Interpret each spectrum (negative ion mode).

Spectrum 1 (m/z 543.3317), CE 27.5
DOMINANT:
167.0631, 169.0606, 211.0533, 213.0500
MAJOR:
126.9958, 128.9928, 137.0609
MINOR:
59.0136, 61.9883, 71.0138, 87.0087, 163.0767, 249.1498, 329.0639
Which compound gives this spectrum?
Fragments with one fitting formula: 87.0087 C3H3O3-, 71.0138 C3H3O2-, 59.0136 C2H3O2-. Formula: undetermined. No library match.

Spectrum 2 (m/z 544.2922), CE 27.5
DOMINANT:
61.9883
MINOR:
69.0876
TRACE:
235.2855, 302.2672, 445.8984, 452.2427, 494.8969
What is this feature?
Candidate ion formulas, none certain: C30H42NO8-, score 0.52. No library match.

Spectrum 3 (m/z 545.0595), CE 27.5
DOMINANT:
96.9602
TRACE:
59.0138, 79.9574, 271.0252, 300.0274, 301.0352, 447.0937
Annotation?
Reads as inorganic or metal-containing ion. (p = 0.80).

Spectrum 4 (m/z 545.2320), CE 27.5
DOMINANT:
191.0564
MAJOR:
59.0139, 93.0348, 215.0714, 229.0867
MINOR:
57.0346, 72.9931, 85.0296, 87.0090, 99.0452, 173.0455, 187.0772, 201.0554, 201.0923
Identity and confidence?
Fragments with one fitting formula: 99.0452 C5H7O2-, 93.0348 C6H5O-, 87.0090 C3H3O3-, 85.0296 C4H5O2-, 72.9931 C2HO3-, 59.0139 C2H3O2-, 57.0346 C3H5O-. Often a marker: 93.0348 (phenolate); isomers are possible. Candidate ion formulas, none certain: C28H37N2O7S-, score 0.09. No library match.

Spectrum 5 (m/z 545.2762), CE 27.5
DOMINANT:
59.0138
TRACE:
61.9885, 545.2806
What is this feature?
Best ion formula, uncertain: C30H41O9-. (p = 0.83).
Peak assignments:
59.0138 C2H3O2-
545.2806 precursor

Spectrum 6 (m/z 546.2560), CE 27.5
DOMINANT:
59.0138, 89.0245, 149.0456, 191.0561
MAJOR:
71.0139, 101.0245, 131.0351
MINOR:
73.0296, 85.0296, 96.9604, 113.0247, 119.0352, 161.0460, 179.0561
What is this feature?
Candidate ion formulas, none certain: C25H40NO12-, score 0.90; C26H44NO7S2-, score 0.09. Assuming C25H40NO12-: assigned ions: 191.0561 C7H11O6-, 179.0561 C6H11O6-, 161.0460 C6H9O5-, 149.0456 C5H9O5-, 131.0351 C5H7O4-, 119.0352 C4H7O4-, 113.0247 C5H5O3-, 101.0245 C4H5O3-, 89.0245 C3H5O3-, 85.0296 C4H5O2-, 73.0296 C3H5O2-, 71.0139 C3H3O2-, 59.0138 C2H3O2-. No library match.

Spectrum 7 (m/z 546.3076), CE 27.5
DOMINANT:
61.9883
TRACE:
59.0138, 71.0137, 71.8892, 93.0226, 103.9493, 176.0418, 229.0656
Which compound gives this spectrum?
Best ion formula, uncertain: C30H44NO8-. (p = 0.51).

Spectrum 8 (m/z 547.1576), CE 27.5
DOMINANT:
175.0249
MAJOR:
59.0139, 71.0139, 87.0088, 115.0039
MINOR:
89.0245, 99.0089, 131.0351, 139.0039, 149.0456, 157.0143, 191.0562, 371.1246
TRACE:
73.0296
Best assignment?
Best ion formula, uncertain: C25H27N2O12-. (p = 0.71).
Peak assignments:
59.0139 C2H3O2-
71.0139 C3H3O2-
73.0296 C3H5O2-
87.0088 C3H3O3-
89.0245 C3H5O3-
99.0089 C4H3O3-
115.0039 C4H3O4-
131.0351 C5H7O4-
149.0456 C5H9O5-
157.0143 C6H5O5-
175.0249 C6H7O6-
191.0562 C7H11O6-
371.1246 C19H19N2O6- loss of C6H8O6

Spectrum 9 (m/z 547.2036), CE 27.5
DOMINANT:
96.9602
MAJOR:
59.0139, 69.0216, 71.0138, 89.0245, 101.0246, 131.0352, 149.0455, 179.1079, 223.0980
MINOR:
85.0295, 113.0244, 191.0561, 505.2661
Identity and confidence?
C24H35O14-; most likely C24H36O14 as [M-H]-. No structure assigned. (p = 0.94).
Peak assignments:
59.0139 C2H3O2-
71.0138 C3H3O2-
85.0295 C4H5O2-
89.0245 C3H5O3-
101.0246 C4H5O3-
113.0244 C5H5O3-
131.0352 C5H7O4-
149.0455 C5H9O5-
179.1079 C11H15O2-
191.0561 C7H11O6-
223.0980 C12H15O4-

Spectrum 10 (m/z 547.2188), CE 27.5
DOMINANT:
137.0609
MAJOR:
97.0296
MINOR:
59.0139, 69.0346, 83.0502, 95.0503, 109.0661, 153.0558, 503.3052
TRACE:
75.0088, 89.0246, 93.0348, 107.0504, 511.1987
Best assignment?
Candidate ion formulas, none certain: C28H35O11-, score 0.87. If right, neutral C28H36O11, [M-H]-. Assuming C28H35O11-: assigned ions: 511.1987 C28H31O9-, 153.0558 C8H9O3-, 137.0609 C8H9O2-, 109.0661 C7H9O-, 107.0504 C7H7O-, 97.0296 C5H5O2-, 95.0503 C6H7O-, 93.0348 C6H5O-, 89.0246 C3H5O3-, 83.0502 C5H7O-, 75.0088 C2H3O3-, 69.0346 C4H5O-, 59.0139 C2H3O2-. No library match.

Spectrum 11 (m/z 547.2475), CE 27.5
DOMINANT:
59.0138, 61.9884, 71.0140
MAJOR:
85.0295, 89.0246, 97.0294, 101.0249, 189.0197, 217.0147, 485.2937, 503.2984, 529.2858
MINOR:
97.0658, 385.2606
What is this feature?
Fragments with one fitting formula: 101.0249 C4H5O3-, 97.0658 C6H9O-, 97.0294 C5H5O2-, 89.0246 C3H5O3-, 85.0295 C4H5O2-, 71.0140 C3H3O2-, 59.0138 C2H3O2-. Often a marker: 89.0246 (lactate); isomers are possible. Formula: undetermined. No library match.

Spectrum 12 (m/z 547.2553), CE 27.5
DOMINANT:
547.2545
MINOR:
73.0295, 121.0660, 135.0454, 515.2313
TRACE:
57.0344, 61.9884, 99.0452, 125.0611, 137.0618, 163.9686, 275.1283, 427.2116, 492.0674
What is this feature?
The ion is C29H39O10-. (p = 0.98).
Peak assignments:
57.0344 C3H5O-
73.0295 C3H5O2-
99.0452 C5H7O2-
121.0660 C8H9O-
125.0611 C7H9O2-
135.0454 C8H7O2-
137.0618 C8H9O2-
547.2545 precursor

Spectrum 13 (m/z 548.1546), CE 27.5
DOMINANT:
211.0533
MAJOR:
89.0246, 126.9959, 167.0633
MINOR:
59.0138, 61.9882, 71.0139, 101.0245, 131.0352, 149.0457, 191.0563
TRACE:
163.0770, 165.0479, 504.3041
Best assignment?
Fragments with one fitting formula: 149.0457 C5H9O5-, 131.0352 C5H7O4-, 101.0245 C4H5O3-, 89.0246 C3H5O3-, 71.0139 C3H3O2-, 59.0138 C2H3O2-. Often a marker: 89.0246 (lactate); isomers are possible. Formula: undetermined. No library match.

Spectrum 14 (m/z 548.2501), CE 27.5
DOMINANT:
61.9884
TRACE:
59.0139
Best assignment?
Best ion formula, uncertain: C28H38NO10-. (p = 0.54).

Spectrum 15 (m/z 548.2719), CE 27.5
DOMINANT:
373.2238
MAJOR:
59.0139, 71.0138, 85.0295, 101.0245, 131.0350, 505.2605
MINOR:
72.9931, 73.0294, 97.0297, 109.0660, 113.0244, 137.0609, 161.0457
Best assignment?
Best ion formula, uncertain: C25H42NO12-. (p = 0.78).
Peak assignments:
59.0139 C2H3O2-
71.0138 C3H3O2-
72.9931 C2HO3-
73.0294 C3H5O2-
85.0295 C4H5O2-
97.0297 C5H5O2-
101.0245 C4H5O3-
109.0660 C7H9O-
113.0244 C5H5O3-
131.0350 C5H7O4-
137.0609 C8H9O2-
161.0457 C6H9O5-
373.2238 C19H33O7- loss of C6H9NO5

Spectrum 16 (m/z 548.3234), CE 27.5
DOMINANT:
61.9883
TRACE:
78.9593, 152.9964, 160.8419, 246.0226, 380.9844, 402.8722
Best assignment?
Best ion formula, uncertain: C30H46NO8-. (p = 0.51).

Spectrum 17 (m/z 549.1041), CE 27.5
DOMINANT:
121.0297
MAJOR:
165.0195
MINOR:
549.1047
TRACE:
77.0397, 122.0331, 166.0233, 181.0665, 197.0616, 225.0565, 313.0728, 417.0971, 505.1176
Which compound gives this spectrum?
Tentatively O=C(O)c1ccc(C(=O)OCCOC(=O)c2ccc(C(=O)OCCOC(=O)c3ccc(C(=O)O)cc3)cc2)cc1 or a related isomer (C28H22O12, [M-H]-). (p = 0.50).
Candidates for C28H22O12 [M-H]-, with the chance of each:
O=C(O)c1ccc(C(=O)OCCOC(=O)c2ccc(C(=O)OCCOC(=O)c3ccc(C(=O)O)cc3)cc2)cc1 38%
something else 62%
Peak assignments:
121.0297 C7H5O2-
165.0195 C8H5O4-
549.1047 precursor

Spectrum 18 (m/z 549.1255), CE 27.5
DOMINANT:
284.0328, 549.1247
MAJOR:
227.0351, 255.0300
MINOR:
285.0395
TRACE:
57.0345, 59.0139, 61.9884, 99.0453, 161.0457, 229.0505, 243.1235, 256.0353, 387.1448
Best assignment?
Tentatively O=c1c(OC2OC(CO)C(O)C2OC2OCC(O)C(O)C2O)c(-c2ccc(O)cc2)oc2cc(O)cc(O)c12 or a related isomer (C25H26O14, [M-H]-). Class: Flavonoids. (p = 0.53).
Candidates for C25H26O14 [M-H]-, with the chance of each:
O=c1c(OC2OC(CO)C(O)C2OC2OCC(O)C(O)C2O)c(-c2ccc(O)cc2)oc2cc(O)cc(O)c12 35%
something else 65%
Peak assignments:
57.0345 C3H5O-
59.0139 C2H3O2-
99.0453 C5H7O2-
161.0457 C6H9O5-
227.0351 C13H7O4-
284.0328 C15H8O6-•
387.1448 C21H23O7- loss of C4H2O7
549.1247 precursor

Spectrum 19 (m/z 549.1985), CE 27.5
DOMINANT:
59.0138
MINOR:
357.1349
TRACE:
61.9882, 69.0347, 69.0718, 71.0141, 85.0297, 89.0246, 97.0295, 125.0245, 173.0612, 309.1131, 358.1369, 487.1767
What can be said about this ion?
Best ion formula, uncertain: C27H33O12-. (p = 0.73).
Peak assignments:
59.0138 C2H3O2-
69.0718 C5H9-
71.0141 C3H3O2-
309.1131 C19H17O4-
357.1349 C20H21O6- loss of C7H12O6

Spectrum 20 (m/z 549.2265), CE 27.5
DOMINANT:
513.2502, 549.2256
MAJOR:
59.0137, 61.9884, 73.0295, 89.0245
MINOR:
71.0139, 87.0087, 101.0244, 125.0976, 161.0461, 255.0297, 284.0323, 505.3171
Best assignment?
Best ion formula, uncertain: C29H38ClO8-. (p = 0.84).
Peak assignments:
59.0137 C2H3O2-
71.0139 C3H3O2-
73.0295 C3H5O2-
87.0087 C3H3O3-
89.0245 C3H5O3-
101.0244 C4H5O3-
125.0976 C8H13O-
161.0461 C6H9O5-
284.0323 C15H8O6-•
513.2502 C29H37O8- loss of HCl
549.2256 precursor

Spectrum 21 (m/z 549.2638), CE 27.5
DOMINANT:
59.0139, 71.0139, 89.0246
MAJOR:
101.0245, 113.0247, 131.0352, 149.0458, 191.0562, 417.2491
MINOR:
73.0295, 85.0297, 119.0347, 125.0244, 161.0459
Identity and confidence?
Candidate ion formulas, none certain: C28H41N2O7S-, score 0.61. Assuming C28H41N2O7S-: peaks explained: 191.0562 C7H11O6-, 161.0459 C6H9O5-, 149.0458 C5H9O5-, 131.0352 C5H7O4-, 125.0244 C6H5O3-, 119.0347 C4H7O4-, 113.0247 C5H5O3-, 101.0245 C4H5O3-, 89.0246 C3H5O3-, 85.0297 C4H5O2-, 73.0295 C3H5O2-, 71.0139 C3H3O2-, 59.0139 C2H3O2-. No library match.

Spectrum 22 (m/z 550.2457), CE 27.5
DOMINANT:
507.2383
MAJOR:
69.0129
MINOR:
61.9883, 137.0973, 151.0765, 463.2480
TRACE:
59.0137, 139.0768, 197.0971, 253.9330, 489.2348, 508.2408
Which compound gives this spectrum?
Fragments with one fitting formula: 137.0973 C9H13O-, 59.0137 C2H3O2-. Formula: undetermined. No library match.

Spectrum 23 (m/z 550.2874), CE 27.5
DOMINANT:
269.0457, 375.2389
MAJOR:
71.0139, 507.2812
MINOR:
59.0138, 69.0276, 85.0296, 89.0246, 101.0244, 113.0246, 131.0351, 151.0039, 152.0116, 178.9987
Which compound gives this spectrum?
Best ion formula, uncertain: C25H44NO12-. (p = 0.82).
Peak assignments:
59.0138 C2H3O2-
71.0139 C3H3O2-
85.0296 C4H5O2-
89.0246 C3H5O3-
101.0244 C4H5O3-
113.0246 C5H5O3-
131.0351 C5H7O4-
152.0116 C7H4O4-•
269.0457 C15H9O5-
375.2389 C19H35O7- loss of C6H9NO5
507.2812 C24H43O11- loss of HNCO

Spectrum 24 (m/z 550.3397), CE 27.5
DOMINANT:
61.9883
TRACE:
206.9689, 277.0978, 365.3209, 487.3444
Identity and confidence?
Formula: undetermined. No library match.

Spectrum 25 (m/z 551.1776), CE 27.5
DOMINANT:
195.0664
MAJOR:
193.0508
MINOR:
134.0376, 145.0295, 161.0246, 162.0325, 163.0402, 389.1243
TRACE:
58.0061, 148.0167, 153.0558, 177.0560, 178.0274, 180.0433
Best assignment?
[M-H]- of C26H32O13; probably COc1cc(C2OCC3(O)C(c4ccc(OC5OC(CO)C(O)C(O)C5O)c(OC)c4)OCC23O)ccc1O or a near isomer. (p = 0.83).
Candidates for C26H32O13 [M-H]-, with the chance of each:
COc1cc(C2OCC3(O)C(c4ccc(OC5OC(CO)C(O)C(O)C5O)c(OC)c4)OCC23O)ccc1O 83%
something else 17%
Peak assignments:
134.0376 C8H6O2-•
145.0295 C9H5O2-
153.0558 C8H9O3-
161.0246 C9H5O3-
162.0325 C9H6O3-•
163.0402 C9H7O3-
177.0560 C10H9O3-
193.0508 C10H9O4-
195.0664 C10H11O4-
389.1243 C20H21O8- loss of C6H10O5

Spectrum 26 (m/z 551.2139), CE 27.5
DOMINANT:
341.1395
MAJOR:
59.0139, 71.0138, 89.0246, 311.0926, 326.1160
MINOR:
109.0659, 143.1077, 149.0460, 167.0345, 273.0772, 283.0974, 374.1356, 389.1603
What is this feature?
C27H35O12-; most likely C27H36O12 as [M-H]-. No structure assigned. (p = 0.82).
Peak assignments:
59.0139 C2H3O2-
71.0138 C3H3O2-
89.0246 C3H5O3-
109.0659 C7H9O-
143.1077 C8H15O2-
149.0460 C5H9O5-
167.0345 C8H7O4-
273.0772 C15H13O5-
283.0974 C17H15O4-
311.0926 C18H15O5-
326.1160 C19H18O5-•
341.1395 C20H21O5-
389.1603 C21H25O7- loss of C6H10O5

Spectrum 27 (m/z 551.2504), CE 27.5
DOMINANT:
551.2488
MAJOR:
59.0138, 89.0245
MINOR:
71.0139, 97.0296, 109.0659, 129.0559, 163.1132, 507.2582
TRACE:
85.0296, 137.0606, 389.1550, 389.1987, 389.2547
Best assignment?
Best ion formula, uncertain: C28H39O11-. (p = 0.87).
Peak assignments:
59.0138 C2H3O2-
71.0139 C3H3O2-
85.0296 C4H5O2-
89.0245 C3H5O3-
97.0296 C5H5O2-
109.0659 C7H9O-
129.0559 C6H9O3-
137.0606 C8H9O2-
163.1132 C11H15O-
389.1987 C22H29O6- loss of C6H10O5
551.2488 precursor

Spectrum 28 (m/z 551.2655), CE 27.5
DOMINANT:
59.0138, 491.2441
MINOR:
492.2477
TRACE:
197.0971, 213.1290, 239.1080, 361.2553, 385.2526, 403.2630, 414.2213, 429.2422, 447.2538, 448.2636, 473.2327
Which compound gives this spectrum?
Best ion formula, uncertain: C32H39O8-. (p = 0.85).
Peak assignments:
59.0138 C2H3O2-
197.0971 C14H13O-
447.2538 C29H35O4- loss of C3H4O4
491.2441 C30H35O6- loss of C2H4O2

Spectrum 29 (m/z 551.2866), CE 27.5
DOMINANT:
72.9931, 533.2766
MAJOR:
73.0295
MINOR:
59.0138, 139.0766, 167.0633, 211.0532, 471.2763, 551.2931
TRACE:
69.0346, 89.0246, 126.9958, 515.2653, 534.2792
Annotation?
Best ion formula, uncertain: C29H43O10-. (p = 0.89).
Peak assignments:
59.0138 C2H3O2-
69.0346 C4H5O-
72.9931 C2HO3-
73.0295 C3H5O2-
89.0246 C3H5O3-
139.0766 C8H11O2-
471.2763 C28H39O6- loss of CH4O4
515.2653 C29H39O8- loss of 2 H2O
533.2766 C29H41O9- loss of H2O
551.2931 precursor

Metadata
Source given for the study: Schisandra chinensis
Acquired on: Q Exactive
Study: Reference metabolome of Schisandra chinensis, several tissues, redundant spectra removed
